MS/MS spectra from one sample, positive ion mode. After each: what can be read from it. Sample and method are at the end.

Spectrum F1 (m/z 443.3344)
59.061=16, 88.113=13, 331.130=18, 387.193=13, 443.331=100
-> Ion formula C23H48NaO6+; adduct and structure open. This ion alone may not settle the call. Elutes at 199 s. Collision energy 30.

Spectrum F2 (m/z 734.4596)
184.073=100 <C5H15NO4P+>
-> Ion formula probably C37H69NO11P+. Elutes at 199 s. Collision energy 30.

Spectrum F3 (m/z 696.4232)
184.073=100 <C5H15NO4P+>, 696.432=4
-> Ion formula probably C37H63NO9P+. This ion alone may not settle the call. Elutes at 199 s. Collision energy 30.

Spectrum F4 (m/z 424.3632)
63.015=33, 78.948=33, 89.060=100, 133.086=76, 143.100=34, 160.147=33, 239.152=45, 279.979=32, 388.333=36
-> [M+NH4]+ of C22H46O6; probably Laureth-5, CCCCCCCCCCCCOCCOCCOCCOCCOCCO or a near isomer. Much of the strong signal is not assigned to this ion. Elutes at 200 s. Collision energy 30.

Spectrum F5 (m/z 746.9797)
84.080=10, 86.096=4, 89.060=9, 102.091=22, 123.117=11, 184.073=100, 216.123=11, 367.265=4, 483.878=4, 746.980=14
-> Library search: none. No confident formula. Fragments with one fitting formula: 123.117 C9H15+, 102.091 C5H12NO+, 89.060 C4H9O2+, 84.080 C5H10N+. Elutes at 200 s. Collision energy 30.

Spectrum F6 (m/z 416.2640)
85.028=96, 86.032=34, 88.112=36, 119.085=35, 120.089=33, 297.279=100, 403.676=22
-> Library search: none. Formula candidates: C21H38NO7+, score 0.54. Assuming C21H38NO7+: main product ions: 297.279 C19H37O2+, 119.085 C9H11+, 85.028 C4H5O2+. The spectrum may be mixed. Elutes at 200 s. Collision energy 30.

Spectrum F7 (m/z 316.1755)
60.044=60 <C2H6NO+>, 92.020=18, 102.091=29 <C5H12NO+>, 109.065=19 <C7H9O+>, 111.044=27 <C6H7O2+>, 192.125=16, 298.310=100
-> Ion formula C15H26NO6+; adduct and structure open. This scan alone may not settle the call. The spectrum may be mixed. Elutes at 200 s. Collision energy 30.

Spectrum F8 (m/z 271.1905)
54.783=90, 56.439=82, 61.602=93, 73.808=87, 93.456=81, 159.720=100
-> Ion formula probably C15H27O4+. This ion alone may not settle the call. Much of the strong signal is not assigned to this ion. The spectrum may be mixed. Elutes at 200 s. Collision energy 30.

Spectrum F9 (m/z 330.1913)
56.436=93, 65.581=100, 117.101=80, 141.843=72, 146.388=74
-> Ion formula probably C16H28NO6+. This scan alone may not settle the call. Much of the strong signal is not assigned to this ion. Elutes at 200 s. Collision energy 30.

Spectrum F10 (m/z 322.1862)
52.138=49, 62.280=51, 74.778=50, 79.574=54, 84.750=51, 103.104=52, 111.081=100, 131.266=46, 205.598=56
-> Ion formula C14H28NO7+; adduct and structure open. This scan alone may not settle the call. Much of the strong signal is not assigned to this ion. Elutes at 200 s. Collision energy 30.

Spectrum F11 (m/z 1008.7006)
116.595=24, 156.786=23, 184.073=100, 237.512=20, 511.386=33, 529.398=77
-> Ion formula probably C48H104N3O14P2+. This ion alone may not settle the call. Much of the strong signal is not assigned to this ion. Elutes at 201 s. Collision energy 30.

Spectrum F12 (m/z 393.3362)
83.085=24 <C6H11+>, 113.096=31 <C7H13O+>, 114.149=19, 120.057=100 <C8H8O+•>, 123.117=35 <C9H15+>, 127.112=61 <C8H15O+>, 195.123=16
-> Ion formula probably C25H45O3+. The spectrum may be mixed. Elutes at 201 s. Collision energy 30.

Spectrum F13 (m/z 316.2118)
60.044=53 <C2H6NO+>, 81.070=14 <C6H9+>, 102.091=25 <C5H12NO+>, 111.044=21 <C6H7O2+>, 123.081=17 <C8H11O+>, 123.117=18 <C9H15+>, 298.310=100, 316.214=26 <precursor>
-> Ion formula C16H30NO5+; adduct and structure open. This scan alone may not settle the call. The spectrum may be mixed. Elutes at 201 s. Collision energy 30.

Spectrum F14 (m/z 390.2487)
88.112=100 <C5H14N+>, 93.808=68
-> Ion formula probably C19H36NO7+. This scan alone may not settle the call. Elutes at 201 s. Collision energy 30.

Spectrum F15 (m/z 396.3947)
84.081=100 <C5H10N+>, 220.140=21, 296.295=49 <C19H38NO+>, 315.866=21, 396.398=43 <precursor>
-> Ion formula probably C24H50N3O+. Elutes at 201 s. Collision energy 30.

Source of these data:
Species: Caenorhabditis elegans
Instrument: Thermo Orbitrap ID-X Tribrid
Sample: medium: NGM plates with OP50, 51 mM NaCl; method: positive mode lipidomics, C18; material: whole worms (day 1 adults); time: day 1 adult; genotype: wild type; sample source: C.Elegans tissue
Title: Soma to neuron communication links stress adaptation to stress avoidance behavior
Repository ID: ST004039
